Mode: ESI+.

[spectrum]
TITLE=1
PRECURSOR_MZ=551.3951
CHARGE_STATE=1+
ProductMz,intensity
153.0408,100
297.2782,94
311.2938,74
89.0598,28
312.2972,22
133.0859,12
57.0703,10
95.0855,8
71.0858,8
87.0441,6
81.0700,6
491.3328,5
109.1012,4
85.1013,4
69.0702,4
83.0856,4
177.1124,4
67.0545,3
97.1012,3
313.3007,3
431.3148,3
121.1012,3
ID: Fragments with one fitting formula: 95.0855 C7H11+, 89.0598 C4H9O2+, 87.0441 C4H7O2+, 81.0700 C6H9+, 71.0858 C5H11+, 57.0703 C4H9+. Possible markers: 89.0598 (polyethylene glycol unit). RT 501 s.

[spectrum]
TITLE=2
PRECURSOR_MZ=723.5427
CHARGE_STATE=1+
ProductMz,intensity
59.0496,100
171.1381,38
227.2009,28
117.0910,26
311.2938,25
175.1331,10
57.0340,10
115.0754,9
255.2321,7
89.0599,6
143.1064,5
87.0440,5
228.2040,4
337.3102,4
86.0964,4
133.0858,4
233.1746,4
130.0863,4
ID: Fragments with one fitting formula: 171.1381 C10H19O2+, 117.0910 C6H13O2+, 115.0754 C6H11O2+, 89.0599 C4H9O2+, 59.0496 C3H7O+, 57.0340 C3H5O+. Formula candidates: C41H76N2O6P+, score 0.20; C42H75O9+, score 0.18. RT 516 s.

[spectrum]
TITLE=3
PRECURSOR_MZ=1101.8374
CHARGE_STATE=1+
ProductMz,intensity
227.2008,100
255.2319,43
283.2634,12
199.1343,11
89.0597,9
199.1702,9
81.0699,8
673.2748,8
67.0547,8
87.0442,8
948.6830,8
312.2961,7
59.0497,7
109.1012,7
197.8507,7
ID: Fragments with one fitting formula: 109.1012 C8H13+, 89.0597 C4H9O2+, 87.0442 C4H7O2+, 81.0699 C6H9+, 67.0547 C5H7+, 59.0497 C3H7O+. RT 565 s.

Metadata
Organism: Homo sapiens
Mass spectrometer: Q Exactive
Study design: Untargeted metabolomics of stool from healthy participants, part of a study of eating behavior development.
Sample metadata: clinical group: healthy; method: C18 RP-UHPLC, Q Exactive, positive mode; extract: ethanol-water (9:1); material: stool
Dataset: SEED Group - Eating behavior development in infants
